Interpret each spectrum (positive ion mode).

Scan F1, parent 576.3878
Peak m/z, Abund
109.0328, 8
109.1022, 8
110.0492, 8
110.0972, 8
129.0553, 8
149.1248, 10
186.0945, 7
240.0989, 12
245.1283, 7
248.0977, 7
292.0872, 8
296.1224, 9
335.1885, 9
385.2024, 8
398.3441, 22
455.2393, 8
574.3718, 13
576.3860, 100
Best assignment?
Best ion formula, uncertain: C33H54NO7+. This scan alone may not settle the call. Eluted at 5.5 min.

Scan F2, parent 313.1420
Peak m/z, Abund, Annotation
108.0461, 13, 
136.0391, 13, C7H6NO2+
150.0560, 15, C8H8NO2+
160.0398, 8, C9H6NO2+
164.1080, 38, C10H14NO+
180.1032, 15, 
189.1031, 11, C11H13N2O+
208.0983, 68, 
209.1023, 9, 
210.1136, 21, C11H16NO3+
218.0823, 10, C12H12NO3+ (loss of C2H9NO3)
223.1100, 15, 
235.1084, 18, C12H15N2O3+ (loss of C2H6O3)
236.0928, 100, C12H14NO4+ (loss of C2H7NO2)
237.0968, 9, 
250.1081, 28, C13H16NO4+ (loss of CH5NO2)
260.0930, 24, C14H14NO4+ (loss of 2 H2O + NH3)
278.1051, 24, 
Best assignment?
C14H21N2O6+; most likely C14H20N2O6 as [M+H]+. No structure assigned. (p = 0.75). Eluted at 4.3 min.

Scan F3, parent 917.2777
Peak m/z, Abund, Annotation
147.0449, 11, C9H7O2+
177.0528, 5, 
197.0610, 5, C13H9O2+
255.1321, 5, 
271.0610, 100, C15H11O5+
272.0642, 13, 
293.1021, 11, C15H17O6+
301.0714, 37, C16H13O6+
433.1118, 18, C21H21O10+
434.1159, 11, C28H18O5+•
463.1292, 7, 
755.2173, 23, C37H39O17+
756.2163, 10, 
887.2644, 7, C42H47O21+ (loss of CH2O)
914.3448, 5, 
914.4514, 5, 
915.4614, 5, 
917.2790, 13, C43H49O22+ (precursor)
What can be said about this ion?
Tentatively Pelargonidin 3-(4'''-feruloylrutinoside)-5-glucoside, COc1cc(C=CC(=O)OC2C(C)OC(OCC3OC(Oc4cc5c(OC6OC(CO)C(O)C(O)C6O)cc(O)cc5[o+]c4-c4ccc(O)cc4)C(O)C(O)C3O)C(O)C2O)ccc1O or a related isomer (C43H49O22, [M]+). (p = 0.51). Eluted at 4.9 min.
Possible structures for C43H49O22 [M]+ (probability): Pelargonidin 3-(4'''-feruloylrutinoside)-5-glucoside, COc1cc(C=CC(=O)OC2C(C)OC(OCC3OC(Oc4cc5c(OC6OC(CO)C(O)C(O)C6O)cc(O)cc5[o+]c4-c4ccc(O)cc4)C(O)C(O)C3O)C(O)C2O)ccc1O: 14% | none of these: 86%

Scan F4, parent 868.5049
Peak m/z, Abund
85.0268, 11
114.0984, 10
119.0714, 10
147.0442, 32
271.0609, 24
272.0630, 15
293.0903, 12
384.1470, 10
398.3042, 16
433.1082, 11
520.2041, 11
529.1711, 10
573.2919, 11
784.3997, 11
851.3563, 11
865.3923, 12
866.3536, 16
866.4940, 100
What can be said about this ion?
Best ion formula, uncertain: C45H74NO15+. Eluted at 5.2 min.

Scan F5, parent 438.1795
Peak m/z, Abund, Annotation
111.0436, 23, C6H7O2+
114.1068, 24, 
139.0405, 100, 
140.0459, 23, 
147.0448, 64, C9H7O2+
148.0473, 29, 
192.0883, 32, 
202.0862, 28, C12H12NO2+
222.1107, 27, C12H16NO3+
223.1144, 24, 
259.1469, 25, C20H19+
260.1381, 29, 
275.0958, 28, C18H13NO2+•
300.1354, 25, C18H20O4+•
309.1429, 23, 
347.1562, 35, C15H25NO8+•
376.1546, 24, 
436.2052, 52, 
What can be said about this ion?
Best ion formula, uncertain: C21H28NO9+. This scan alone may not settle the call. (p = 0.65). Eluted at 4.3 min.

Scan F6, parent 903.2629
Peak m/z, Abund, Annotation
147.0446, 4, C9H7O2+
271.0613, 100, C15H11O5+
272.0642, 15, 
273.0659, 3, 
293.1024, 4, C15H17O6+
323.1169, 2, 
433.1150, 17, C21H21O10+
434.1204, 4, 
741.2067, 13, 
742.2089, 8, 
743.2131, 3, 
854.4931, 5, 
855.4861, 2, 
856.4959, 2, 
900.4973, 7, 
901.4008, 2, 
901.4921, 7, 
903.2618, 11, C42H47O22+ (precursor)
Which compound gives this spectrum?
C42H47O22+; most likely C42H47O22 as [M]+. No structure assigned. This scan alone may not settle the call. (p = 0.81). Eluted at 4.7 min.

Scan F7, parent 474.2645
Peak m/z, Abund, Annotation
100.0765, 1, 
123.0450, 11, C7H7O2+ (*Cc1ccc(O)c(O)c1)
165.0563, 13, C12H7N+•
166.0595, 1, 
221.1308, 1, 
222.1152, 100, C15H14N2+•
223.1176, 12, 
224.1192, 1, 
236.1304, 7, 
237.1329, 1, 
293.1878, 3, 
310.2153, 2, 
456.2528, 2, 
457.2379, 3, 
474.2641, 41, C25H36N3O6+ (precursor)
Annotation?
Likely Di-dihydrocaffeoyl spermidine, O=C(CCc1ccc(O)c(O)c1)NCCCCNCCCNC(=O)CCc1ccc(O)c(O)c1 (C25H35N3O6, [M+H]+). (p = 0.81). Eluted at 4.2 min.
Possible structures for C25H35N3O6 [M+H]+ (probability): Di-dihydrocaffeoyl spermidine, O=C(CCc1ccc(O)c(O)c1)NCCCCNCCCNC(=O)CCc1ccc(O)c(O)c1: 81% | NCCCCN(CCCNC(=O)CCc1ccc(O)c(O)c1)C(=O)CCc1ccc(O)c(O)c1: 6% | NCCCNCCCCN(C(=O)CCc1ccc(O)c(O)c1)C(=O)CCc1ccc(O)c(O)c1: 3% | NCCCN(CCCCNC(=O)CCc1ccc(O)c(O)c1)C(=O)CCc1ccc(O)c(O)c1: 3% | none of these: 7%

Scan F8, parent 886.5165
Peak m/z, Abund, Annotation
85.0315, 1, 
129.0538, 2, 
147.0439, 2, 
271.0604, 65, C15H11O5+
271.2078, 1, 
272.0643, 11, 
273.0690, 2, 
293.1031, 2, 
433.1140, 11, C21H21O10+
434.1169, 2, 
725.2039, 9, 
726.2125, 4, 
809.4449, 1, 
810.4215, 1, 
882.4856, 3, 
883.4863, 4, 
884.4996, 44, 
886.5157, 100, C45H76NO16+ (precursor)
Best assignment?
Best ion formula, uncertain: C45H76NO16+. The call may need more than this one scan. (p = 0.59). Eluted at 5.3 min.

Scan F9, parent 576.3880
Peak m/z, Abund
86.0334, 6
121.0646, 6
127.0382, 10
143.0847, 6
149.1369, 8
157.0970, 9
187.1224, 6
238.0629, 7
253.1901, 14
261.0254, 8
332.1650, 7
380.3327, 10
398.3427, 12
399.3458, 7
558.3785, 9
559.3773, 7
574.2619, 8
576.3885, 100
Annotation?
Best ion formula, uncertain: C33H54NO7+. Eluted at 5.6 min.

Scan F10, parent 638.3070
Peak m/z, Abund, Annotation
123.0435, 4, C7H7O2+
177.0556, 15, C10H9O3+
178.0549, 4, 
222.1128, 100, C12H16NO3+
223.1143, 8, 
236.1292, 7, C13H18NO3+
237.1345, 5, C10H21O6+
271.0586, 5, 
291.1683, 4, C16H23N2O3+
293.1861, 53, C16H25N2O3+
294.1881, 8, 
323.1150, 8, 
456.2480, 39, C25H34N3O5+
457.2421, 23, C23H37O9+
474.2622, 56, 
475.2625, 15, 
476.2618, 4, 
638.3069, 27, C34H44N3O9+ (precursor)
Which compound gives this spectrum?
[M+H]+ of C34H43N3O9; best candidate, uncertain: O=C(CCc1ccc(O)c(O)c1)NCCCCN(CCCNC(=O)CCc1ccc(O)c(O)c1)C(=O)CCc1ccc(O)c(O)c1. (p = 0.57). Eluted at 5.3 min.
Possible structures for C34H43N3O9 [M+H]+ (probability): O=C(CCc1ccc(O)c(O)c1)NCCCCN(CCCNC(=O)CCc1ccc(O)c(O)c1)C(=O)CCc1ccc(O)c(O)c1: 57% | none of these: 43%

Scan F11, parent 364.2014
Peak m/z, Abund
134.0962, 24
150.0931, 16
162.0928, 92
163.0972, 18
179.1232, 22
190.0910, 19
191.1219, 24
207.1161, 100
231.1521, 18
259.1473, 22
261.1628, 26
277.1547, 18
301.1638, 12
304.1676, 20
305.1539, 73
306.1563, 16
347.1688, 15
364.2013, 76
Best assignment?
Best ion formula, uncertain: C22H26N3O2+. Eluted at 4.5 min.

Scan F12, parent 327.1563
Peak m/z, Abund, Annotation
108.0439, 17, C6H6NO+
136.0371, 20, 
150.0555, 20, C8H8NO2+
178.1224, 43, C11H16NO+
194.1152, 17, 
203.1191, 18, C12H15N2O+
222.1116, 92, C12H16NO3+
224.1295, 34, C12H18NO3+
237.1248, 17, C12H17N2O3+ (loss of C3H6O3)
240.1010, 19, 
246.1107, 19, C14H16NO3+ (loss of CH7NO3)
248.1314, 20, 
249.1267, 22, 
250.1095, 100, 
264.1233, 23, C14H18NO4+ (loss of CH5NO2)
267.0855, 17, C13H15O6+ (loss of C2H8N2)
274.1069, 50, C15H16NO4+ (loss of 2 H2O + NH3)
292.1189, 31, C15H18NO5+ (loss of H2O + NH3)
Annotation?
Best ion formula, uncertain: C15H23N2O6+. This scan alone may not settle the call. (p = 0.73). Eluted at 4.7 min.

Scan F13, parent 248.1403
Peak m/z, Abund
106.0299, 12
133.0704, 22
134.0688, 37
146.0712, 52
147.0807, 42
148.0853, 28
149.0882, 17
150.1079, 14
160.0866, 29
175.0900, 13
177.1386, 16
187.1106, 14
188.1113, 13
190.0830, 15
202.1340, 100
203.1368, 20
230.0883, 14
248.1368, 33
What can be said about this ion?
The ion is C13H18N3O2+. This scan alone may not settle the call. Eluted at 4.9 min.

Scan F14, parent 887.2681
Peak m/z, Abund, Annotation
147.0453, 5, 
177.0575, 4, 
249.0984, 2, 
271.0620, 100, C15H11O5+
272.0639, 16, 
273.0693, 4, 
308.1117, 2, 
416.1132, 2, 
433.1162, 17, C14H25O15+
434.1173, 6, 
435.1230, 2, 
722.2681, 2, 
725.2130, 13, 
726.2195, 8, 
825.3539, 2, 
885.3256, 2, 
885.4038, 3, 
887.2626, 10, C42H47O21+ (precursor)
Which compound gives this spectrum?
C42H47O21+; most likely C42H47O21 as [M]+. No structure assigned. (p = 0.89). Eluted at 4.6 min.
Possible structures for C42H47O21 [M]+ (probability): Pelargonidin 3-(4'''-p-coumarylrutinoside)-5-glucoside, CC1OC(OCC2OC(Oc3cc4c(OC5OC(CO)C(O)C(O)C5O)cc(O)cc4[o+]c3-c3ccc(O)cc3)C(O)C(O)C2O)C(O)C(O)C1OC(=O)C=Cc1ccc(O)cc1: 46% | none of these: 54%

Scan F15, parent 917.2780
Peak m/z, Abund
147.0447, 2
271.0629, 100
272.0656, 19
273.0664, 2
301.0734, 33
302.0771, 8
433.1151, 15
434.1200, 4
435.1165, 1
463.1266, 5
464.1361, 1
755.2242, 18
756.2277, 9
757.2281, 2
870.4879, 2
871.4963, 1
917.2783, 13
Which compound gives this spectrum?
The ion is C43H49O22+. Some main peaks are unassigned, so the spectrum may be mixed. Eluted at 5.0 min.

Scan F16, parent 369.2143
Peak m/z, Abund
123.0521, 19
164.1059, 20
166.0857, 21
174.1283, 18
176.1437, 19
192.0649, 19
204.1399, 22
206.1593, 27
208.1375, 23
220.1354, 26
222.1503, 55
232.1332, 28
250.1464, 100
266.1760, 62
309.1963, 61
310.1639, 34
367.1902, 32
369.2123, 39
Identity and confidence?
Fragments with one fitting formula: 174.1283 C12H16N+. Eluted at 4.4 min.

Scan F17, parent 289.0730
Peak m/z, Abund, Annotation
107.0500, 8, C7H7O+
121.0309, 10, 
147.0441, 6, C9H7O2+
148.0803, 5, 
149.0244, 49, C8H5O3+
153.0185, 17, C7H5O4+
169.0656, 12, C12H9O+
189.0996, 5, 
197.0628, 16, 
200.0722, 4, 
201.1048, 8, 
215.0714, 100, C13H11O3+ (loss of C2H2O3)
216.0741, 16, 
243.0660, 25, C14H11O4+ (loss of CH2O2)
244.0697, 4, 
253.0506, 4, 
271.0623, 22, 
287.1786, 6, 
Annotation?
Tentatively Dihydrokaempferol, O=C1c2c(O)cc(O)cc2OC(c2ccc(O)cc2)C1O or a related isomer (C15H12O6, [M+H]+). (p = 0.69). Eluted at 4.4 min.

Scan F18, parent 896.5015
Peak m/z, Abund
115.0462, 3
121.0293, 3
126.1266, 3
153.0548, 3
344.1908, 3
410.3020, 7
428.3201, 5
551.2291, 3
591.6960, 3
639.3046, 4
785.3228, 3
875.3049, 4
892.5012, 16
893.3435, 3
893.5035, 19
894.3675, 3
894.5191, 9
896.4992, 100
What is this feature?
Fragments with one fitting formula: 126.1266 C8H16N+. Eluted at 5.9 min.

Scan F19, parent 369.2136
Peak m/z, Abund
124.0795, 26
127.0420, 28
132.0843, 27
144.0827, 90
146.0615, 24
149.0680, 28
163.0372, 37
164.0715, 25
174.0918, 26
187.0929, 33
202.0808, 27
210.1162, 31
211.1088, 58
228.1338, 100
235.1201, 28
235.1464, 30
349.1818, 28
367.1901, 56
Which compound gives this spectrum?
No annotation. Eluted at 4.2 min.

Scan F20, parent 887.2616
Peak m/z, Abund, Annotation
110.0727, 3, 
120.0793, 3, 
147.0457, 4, 
159.0930, 3, 
271.0601, 100, C15H11O5+
272.0635, 20, 
273.0629, 3, 
377.1555, 4, C27H21O2+
433.1132, 17, C21H21O10+
434.1157, 6, 
563.2201, 4, 
723.4313, 4, 
725.2032, 16, C36H37O16+
726.2083, 5, 
883.4918, 4, 
884.4985, 38, 
885.5034, 30, 
887.2659, 9, C42H47O21+ (precursor)
Identity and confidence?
Tentatively Pelargonidin 3-(4'''-p-coumarylrutinoside)-5-glucoside, CC1OC(OCC2OC(Oc3cc4c(OC5OC(CO)C(O)C(O)C5O)cc(O)cc4[o+]c3-c3ccc(O)cc3)C(O)C(O)C2O)C(O)C(O)C1OC(=O)C=Cc1ccc(O)cc1 or a related isomer (C42H47O21, [M]+). (p = 0.52). Eluted at 5.4 min.
Possible structures for C42H47O21 [M]+ (probability): Pelargonidin 3-(4'''-p-coumarylrutinoside)-5-glucoside, CC1OC(OCC2OC(Oc3cc4c(OC5OC(CO)C(O)C(O)C5O)cc(O)cc4[o+]c3-c3ccc(O)cc3)C(O)C(O)C2O)C(O)C(O)C1OC(=O)C=Cc1ccc(O)cc1: 20% | none of these: 80%

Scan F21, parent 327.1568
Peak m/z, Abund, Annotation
120.0482, 17, 
136.0393, 19, C7H6NO2+
147.0431, 17, C9H7O2+
148.0407, 17, 
150.0576, 16, 
166.0511, 36, C11H6N2+•
178.1227, 22, C11H16NO+
190.0528, 14, 
194.0438, 14, C9H8NO4+
194.1174, 13, C11H16NO2+
222.1141, 96, 
224.1272, 24, C12H18NO3+
249.1241, 30, C13H17N2O3+ (loss of C2H6O3)
250.1087, 100, C13H16NO4+ (loss of C2H7NO2)
251.1107, 27, 
264.1252, 18, 
274.1067, 25, C15H16NO4+ (loss of 2 H2O + NH3)
292.1176, 31, C15H18NO5+ (loss of H2O + NH3)
Annotation?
C15H23N2O6+; most likely C15H22N2O6 as [M+H]+. No structure assigned. (p = 0.71). Eluted at 4.7 min.

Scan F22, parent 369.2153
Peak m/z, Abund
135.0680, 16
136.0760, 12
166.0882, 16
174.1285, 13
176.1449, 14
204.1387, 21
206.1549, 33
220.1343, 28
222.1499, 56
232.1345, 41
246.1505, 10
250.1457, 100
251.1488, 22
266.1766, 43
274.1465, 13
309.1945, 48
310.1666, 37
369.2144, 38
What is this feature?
Neutral losses: C2H4O2 to 309.1945. Fragments with one fitting formula: 174.1285 C12H16N+. Eluted at 4.4 min.

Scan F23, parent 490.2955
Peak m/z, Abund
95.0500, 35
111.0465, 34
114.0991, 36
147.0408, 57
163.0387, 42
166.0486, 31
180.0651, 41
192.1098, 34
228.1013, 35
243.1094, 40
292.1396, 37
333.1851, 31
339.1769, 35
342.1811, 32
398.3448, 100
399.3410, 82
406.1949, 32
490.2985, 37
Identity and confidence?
Fragments with one fitting formula: 95.0500 C6H7O+. Eluted at 5.5 min.

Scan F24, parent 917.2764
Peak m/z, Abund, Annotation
147.0439, 4, 
271.0612, 100, C15H11O5+
272.0657, 15, 
273.0667, 3, 
293.0985, 2, 
301.0712, 37, C16H13O6+
302.0737, 6, 
303.0784, 2, 
433.1147, 13, C21H21O10+
434.1189, 2, 
463.1228, 6, C22H23O11+
464.1280, 2, 
725.2240, 2, 
755.2205, 16, C37H39O17+
756.2216, 7, 
757.2248, 4, 
914.4765, 2, 
917.2736, 14, C43H49O22+ (precursor)
What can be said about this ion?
Tentatively Pelargonidin 3-(4'''-feruloylrutinoside)-5-glucoside, COc1cc(C=CC(=O)OC2C(C)OC(OCC3OC(Oc4cc5c(OC6OC(CO)C(O)C(O)C6O)cc(O)cc5[o+]c4-c4ccc(O)cc4)C(O)C(O)C3O)C(O)C2O)ccc1O or a related isomer (C43H49O22, [M]+). Class: Flavonoids. (p = 0.51). Eluted at 4.9 min.
Possible structures for C43H49O22 [M]+ (probability): Pelargonidin 3-(4'''-feruloylrutinoside)-5-glucoside, COc1cc(C=CC(=O)OC2C(C)OC(OCC3OC(Oc4cc5c(OC6OC(CO)C(O)C(O)C6O)cc(O)cc5[o+]c4-c4ccc(O)cc4)C(O)C(O)C3O)C(O)C2O)ccc1O: 15% | none of these: 85%

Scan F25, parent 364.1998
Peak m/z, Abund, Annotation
132.0817, 14, 
160.0757, 21, 
162.0922, 13, 
163.0515, 18, C5H8FN2O3+
188.0707, 13, 
205.0984, 14, 
217.0995, 15, 
231.1502, 14, 
258.1606, 17, 
259.1446, 61, 
260.1488, 13, 
263.1026, 20, 
277.1562, 10, C15H21N2O3+ (loss of C4H6FN)
301.1679, 9, 
304.1678, 24, 
305.1518, 100, C16H20FN3O2+•
306.1542, 17, 
364.1998, 56, C19H27FN3O3+ (precursor)
Best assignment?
Best ion formula, uncertain: C19H27FN3O3+. (p = 0.53). Eluted at 4.6 min.

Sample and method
Species: Solanum tuberosum
Mass spectrometer: maXis Impact
Run details: material: potato tuber; strain: All Red; treatment: Chips; flesh color: Red; method: C18 reversed-phase, positive polarity, maXis Impact
Dataset: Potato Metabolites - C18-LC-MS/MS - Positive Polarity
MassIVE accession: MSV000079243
